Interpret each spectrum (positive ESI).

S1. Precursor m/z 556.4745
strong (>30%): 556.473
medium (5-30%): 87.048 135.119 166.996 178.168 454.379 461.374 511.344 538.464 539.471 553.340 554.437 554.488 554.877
Precursor loses H2O to 538.464. Elutes at 592 s.

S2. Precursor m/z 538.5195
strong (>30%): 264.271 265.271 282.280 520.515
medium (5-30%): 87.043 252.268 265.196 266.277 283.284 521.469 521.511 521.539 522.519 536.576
The ion is C34H68NO3+. A better scan would help confirm this. Elutes at 592 s.

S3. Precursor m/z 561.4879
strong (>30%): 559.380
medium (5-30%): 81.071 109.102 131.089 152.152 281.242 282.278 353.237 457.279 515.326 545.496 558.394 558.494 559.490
Tentative composition C36H65O4+. Elutes at 592 s.

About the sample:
Species: Homo sapiens
Acquired on: maXis impact HD
This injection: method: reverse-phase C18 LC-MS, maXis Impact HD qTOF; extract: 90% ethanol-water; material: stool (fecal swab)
Project: American Gut Phase 1 - Metabolomics
